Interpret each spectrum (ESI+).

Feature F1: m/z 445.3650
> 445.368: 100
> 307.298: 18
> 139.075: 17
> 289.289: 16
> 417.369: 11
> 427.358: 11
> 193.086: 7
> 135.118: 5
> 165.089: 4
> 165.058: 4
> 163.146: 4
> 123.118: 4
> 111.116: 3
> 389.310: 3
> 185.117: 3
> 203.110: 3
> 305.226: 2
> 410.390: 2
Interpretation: Best ion formula, uncertain: C29H49O3+. A better scan would help confirm this. Estimated probability 0.78. Elutes at 6.8 min.
Annotated peaks: 445.368 C29H49O3+ precursor | 427.358 C29H47O2+ loss of H2O | 307.298 C21H39O+ loss of C8H10O2 | 289.289 C21H37+ loss of C8H12O3 | 193.086 C11H13O3+ | 185.117 C10H17O3+ | 139.075 C8H11O2+ | 123.118 C9H15+

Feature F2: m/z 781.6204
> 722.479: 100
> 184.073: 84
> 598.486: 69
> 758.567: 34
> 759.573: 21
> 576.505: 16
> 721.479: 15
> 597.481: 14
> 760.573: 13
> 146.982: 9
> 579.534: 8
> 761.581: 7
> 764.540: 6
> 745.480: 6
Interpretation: Best ion formula, uncertain: C45H86N2O6P+. Elutes at 6.3 min.

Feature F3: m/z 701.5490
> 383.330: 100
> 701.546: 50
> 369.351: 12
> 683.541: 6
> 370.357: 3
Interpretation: Formula candidates: C39H77N2O6S+ 0.09. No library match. Elutes at 6.7 min.

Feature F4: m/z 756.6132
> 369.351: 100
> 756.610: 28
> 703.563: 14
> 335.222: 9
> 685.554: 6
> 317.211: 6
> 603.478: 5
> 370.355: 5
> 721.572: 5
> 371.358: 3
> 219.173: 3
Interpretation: [M+NH4]+ of C47H78O6; best candidate, uncertain: CCCCCC(O)C=CC1C(O)CC(O)C1CC(=O)CCCCC(=O)OC1CCC2(C)C(=CCC3C2CCC2(C)C(C(C)CCCC(C)C)CCC32)C1. Estimated probability 0.56. Elutes at 6.8 min.
Annotated peaks: 756.610 C47H82NO6+ precursor | 703.563 C47H75O4+ loss of 2 H2O + NH3 | 685.554 C47H73O3+ loss of H9NO3 | 369.351 C27H45+ | 335.222 C20H31O4+ | 317.211 C20H29O3+
Candidates for C47H78O6 [M+NH4]+, with the chance of each: CCCCCC(O)C=CC1C(O)CC(O)C1CC(=O)CCCCC(=O)OC1CCC2(C)C(=CCC3C2CCC2(C)C(C(C)CCCC(C)C)CCC32)C1 0.56 | CCCCCC(O)C=CC1OC(O)CC(O)C1CC=CCCCC(=O)OC1CCC2(C)C(=CCC3C2CCC2(C)C(C(C)CCCC(C)C)CCC32)C1 0.25 | not listed 0.19

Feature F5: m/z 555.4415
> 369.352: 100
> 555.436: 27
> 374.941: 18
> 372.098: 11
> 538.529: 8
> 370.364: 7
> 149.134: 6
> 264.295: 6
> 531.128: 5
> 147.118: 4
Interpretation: Best ion formula, uncertain: C36H59O4+. Estimated probability 0.59. Elutes at 6.4 min.
Annotated peaks: 555.436 C36H59O4+ precursor | 369.352 C27H45+ loss of C9H14O4 | 149.134 C11H17+

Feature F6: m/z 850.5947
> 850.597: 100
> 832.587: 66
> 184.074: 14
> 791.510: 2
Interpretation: Probably PC 40:6;O, C48H84NO9P, as [M+H]+. Estimated probability 0.86. Elutes at 5.7 min.
Annotated peaks: 850.597 C48H85NO9P+ precursor | 832.587 C48H83NO8P+ loss of H2O | 184.074 C5H15NO4P+

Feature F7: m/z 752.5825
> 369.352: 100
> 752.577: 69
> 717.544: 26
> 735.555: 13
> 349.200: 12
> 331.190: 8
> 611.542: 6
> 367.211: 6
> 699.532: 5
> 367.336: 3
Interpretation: Mass differences fit NH3 to 735.555, H2O + NH3 to 717.544. Formula candidates: C47H78NO6+ 0.76; C42H78N3O8+ 0.08. Top candidate: [M+NH4]+ of C47H74O6. Under C47H78NO6+: peaks explained: 735.555 C47H75O6+, 717.544 C47H73O5+, 699.532 C47H71O4+, 611.542 C41H71O3+, 369.352 C27H45+, 367.211 C20H31O6+, 349.200 C20H29O5+, 331.190 C20H27O4+. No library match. Elutes at 6.8 min.

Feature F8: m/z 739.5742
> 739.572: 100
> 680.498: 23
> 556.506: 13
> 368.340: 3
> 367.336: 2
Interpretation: Ion C40H81N2NaO6P+, likely [M+Na]+ of C40H81N2O6P; structure open. Estimated probability 0.87. Elutes at 6.2 min.
Annotated peaks: 739.572 C40H81N2NaO6P+ precursor | 680.498 C37H72NNaO6P+ loss of C3H9N

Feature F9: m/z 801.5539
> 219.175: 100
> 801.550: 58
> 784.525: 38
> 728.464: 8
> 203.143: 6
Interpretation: [M+NH4]+ of C48H69N3O6; best candidate, uncertain: Irganox 3114, CC(C)(C)c1cc(Cn2c(=O)n(Cc3cc(C(C)(C)C)c(O)c(C(C)(C)C)c3)c(=O)n(Cc3cc(C(C)(C)C)c(O)c(C(C)(C)C)c3)c2=O)cc(C(C)(C)C)c1O. Estimated probability 0.66. Elutes at 5.7 min.
Annotated peaks: 801.550 C48H73N4O6+ precursor | 784.525 C48H70N3O6+ loss of NH3 | 728.464 C44H62N3O6+ loss of C4H11N | 219.175 C15H23O+ | 203.143 C14H19O+
Candidates for C48H69N3O6 [M+NH4]+, with the chance of each: Irganox 3114, CC(C)(C)c1cc(Cn2c(=O)n(Cc3cc(C(C)(C)C)c(O)c(C(C)(C)C)c3)c(=O)n(Cc3cc(C(C)(C)C)c(O)c(C(C)(C)C)c3)c2=O)cc(C(C)(C)C)c1O 0.66 | not listed 0.34

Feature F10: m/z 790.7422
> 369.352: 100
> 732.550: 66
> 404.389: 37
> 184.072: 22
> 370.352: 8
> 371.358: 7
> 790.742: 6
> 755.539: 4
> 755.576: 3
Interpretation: Best ion formula, uncertain: C54H96NO2+. Estimated probability 0.58. Elutes at 6.1 min.
Annotated peaks: 790.742 C54H96NO2+ precursor | 404.389 C27H50NO+ | 369.352 C27H45+

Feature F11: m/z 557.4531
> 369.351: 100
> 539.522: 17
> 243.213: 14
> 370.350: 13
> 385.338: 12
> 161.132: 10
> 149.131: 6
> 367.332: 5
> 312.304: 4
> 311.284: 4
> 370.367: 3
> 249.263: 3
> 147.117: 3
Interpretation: Best ion formula, uncertain: C36H61O4+. Class: Steroids and steroid derivatives. A better scan would help confirm this. Estimated probability 0.83. Elutes at 6.7 min.
Annotated peaks: 369.351 C27H45+ loss of C9H16O4

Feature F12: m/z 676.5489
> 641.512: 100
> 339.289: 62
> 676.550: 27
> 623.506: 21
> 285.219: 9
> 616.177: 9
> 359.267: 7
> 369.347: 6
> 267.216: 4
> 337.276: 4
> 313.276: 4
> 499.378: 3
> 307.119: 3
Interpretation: Ion C41H74NO6+, likely [M+NH4]+ of C41H70O6; structure open. Estimated probability 0.95. Elutes at 6.1 min.
Annotated peaks: 676.550 C41H74NO6+ precursor | 641.512 C41H69O5+ loss of H2O + NH3 | 623.506 C41H67O4+ loss of 2 H2O + NH3 | 339.289 C21H39O3+

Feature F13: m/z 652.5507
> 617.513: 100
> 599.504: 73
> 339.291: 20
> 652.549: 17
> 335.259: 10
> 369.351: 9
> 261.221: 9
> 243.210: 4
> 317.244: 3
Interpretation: Best ion formula, uncertain: C39H74NO6+. Elutes at 6.1 min.
Annotated peaks: 652.549 C39H74NO6+ precursor | 617.513 C39H69O5+ loss of H2O + NH3 | 599.504 C39H67O4+ loss of 2 H2O + NH3 | 339.291 C21H39O3+ | 335.259 C21H35O3+ | 261.221 C18H29O+ | 243.210 C18H27+

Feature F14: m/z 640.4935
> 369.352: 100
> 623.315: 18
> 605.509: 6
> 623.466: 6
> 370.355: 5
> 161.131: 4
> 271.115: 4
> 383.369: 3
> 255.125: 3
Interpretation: Formula candidates: C40H66NO5+ 0.64. Top candidate: [M+NH4]+ of C40H62O5. Under C40H66NO5+: assigned ions: 623.466 C40H63O5+, 369.352 C27H45+. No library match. Elutes at 6.0 min.

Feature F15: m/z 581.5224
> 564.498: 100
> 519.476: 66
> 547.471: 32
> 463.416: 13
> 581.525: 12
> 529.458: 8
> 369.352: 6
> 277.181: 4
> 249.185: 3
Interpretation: Mass differences fit NH3 to 564.498. Formula candidates: C35H69N2O4+ 0.83; C33H70N2NaO4+ 0.14. Under C35H69N2O4+: main product ions: 564.498 C35H66NO4+, 519.476 C34H63O3+, 463.416 C30H55O3+, 277.181 C17H25O3+. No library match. Elutes at 6.2 min.

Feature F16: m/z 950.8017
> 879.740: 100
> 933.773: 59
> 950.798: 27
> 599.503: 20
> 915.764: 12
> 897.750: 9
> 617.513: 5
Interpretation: Best ion formula, uncertain: C57H108NO9+. Elutes at 6.5 min.
Annotated peaks: 950.798 C57H108NO9+ precursor | 933.773 C57H105O9+ loss of NH3 | 915.764 C57H103O8+ loss of H2O + NH3 | 897.750 C57H101O7+ loss of 2 H2O + NH3 | 879.740 C57H99O6+ loss of H9NO3 | 617.513 C39H69O5+

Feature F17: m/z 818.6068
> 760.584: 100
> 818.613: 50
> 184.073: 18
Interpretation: Best ion formula, uncertain: C48H85NO7P+. A better scan would help confirm this. Much of the strong signal is not assigned to this ion. Elutes at 6.7 min.

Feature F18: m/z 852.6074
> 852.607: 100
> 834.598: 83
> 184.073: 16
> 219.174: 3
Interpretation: Ion C48H87NO9P+, likely [M+H]+ of C48H86NO9P; structure open. Estimated probability 0.73. Elutes at 5.7 min.
Annotated peaks: 852.607 C48H87NO9P+ precursor | 834.598 C48H85NO8P+ loss of H2O | 184.073 C5H15NO4P+

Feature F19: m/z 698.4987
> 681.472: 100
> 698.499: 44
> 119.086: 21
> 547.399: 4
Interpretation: Best ion formula, uncertain: C42H68NO7+. Estimated probability 0.58. Elutes at 6.2 min.
Annotated peaks: 698.499 C42H68NO7+ precursor | 681.472 C42H65O7+ loss of NH3 | 547.399 C33H55O6+ loss of C9H13NO | 119.086 C9H11+
Candidates for C42H64O7 [M+NH4]+, with the chance of each: CCCCCCCCCCCCCCCCCC(=O)OCC(O)C1OC(c2ccc(C)c(C)c2)OC2COC(c3ccc(C)c(C)c3)OC21 0.14 | not listed 0.86

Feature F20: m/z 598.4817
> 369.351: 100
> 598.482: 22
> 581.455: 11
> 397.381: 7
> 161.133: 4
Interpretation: Best ion formula, uncertain: C38H64NO4+. Estimated probability 0.57. Elutes at 6.2 min.
Annotated peaks: 598.482 C38H64NO4+ precursor | 581.455 C38H61O4+ loss of NH3 | 397.381 C29H49+ | 369.351 C27H45+ | 161.133 C12H17+

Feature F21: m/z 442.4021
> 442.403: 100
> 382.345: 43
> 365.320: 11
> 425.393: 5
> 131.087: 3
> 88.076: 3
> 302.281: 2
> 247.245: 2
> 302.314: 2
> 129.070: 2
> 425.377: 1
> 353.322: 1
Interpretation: Formula candidates: C30H52NO+ 0.59; C25H52N3O3+ 0.13. Top candidate: [M+H]+ of C30H51NO. Under C30H52NO+: fragments: 382.345 C27H44N+, 365.320 C27H41+, 88.076 C4H10NO+. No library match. Elutes at 6.7 min.

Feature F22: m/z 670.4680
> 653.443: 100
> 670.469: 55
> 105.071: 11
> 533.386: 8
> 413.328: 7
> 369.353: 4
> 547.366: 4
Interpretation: Tentatively CCCCCCCCCCCCCCCCCC(=O)OCC(O)C1OC(c2ccc(C)cc2)OC2COC(c3ccc(C)cc3)OC21 or a related isomer (C40H60O7, [M+NH4]+). Estimated probability 0.59. Elutes at 5.7 min.
Annotated peaks: 670.469 C40H64NO7+ precursor | 653.443 C40H61O7+ loss of NH3 | 533.386 C32H53O6+ loss of C8H11NO | 413.328 C24H45O5+ | 369.353 C27H45+ | 105.071 C8H9+
Candidates for C40H60O7 [M+NH4]+, with the chance of each: CCCCCCCCCCCCCCCCCC(=O)OCC(O)C1OC(c2ccc(C)cc2)OC2COC(c3ccc(C)cc3)OC21 0.59 | not listed 0.41

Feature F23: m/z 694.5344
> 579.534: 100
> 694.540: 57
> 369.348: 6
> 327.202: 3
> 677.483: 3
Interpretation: The ion is C37H77NO8P+. Elutes at 6.5 min.

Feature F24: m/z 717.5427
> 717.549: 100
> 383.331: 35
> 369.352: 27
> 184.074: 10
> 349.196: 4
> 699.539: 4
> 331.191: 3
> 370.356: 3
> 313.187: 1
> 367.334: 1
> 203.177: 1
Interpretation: Formula candidates: C39H77N2O7S+ 0.09. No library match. Elutes at 7.0 min.

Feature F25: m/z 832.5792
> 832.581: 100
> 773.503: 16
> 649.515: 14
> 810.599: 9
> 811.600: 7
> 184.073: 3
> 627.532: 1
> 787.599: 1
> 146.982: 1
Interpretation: The ion is C46H84NNaO8P+. This ion alone may not settle the call. Elutes at 6.9 min.

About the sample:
Organism or sample type: Rattus norvegicus
Study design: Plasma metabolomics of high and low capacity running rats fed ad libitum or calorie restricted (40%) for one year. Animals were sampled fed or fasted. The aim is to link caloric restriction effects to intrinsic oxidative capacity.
Material: plasma
Treatment: caloric restriction 40%
Feeding state: Fast
Method: reversed phase LC-QTOF
Genotype: low capacity runner
Time: 52 weeks of diet
Data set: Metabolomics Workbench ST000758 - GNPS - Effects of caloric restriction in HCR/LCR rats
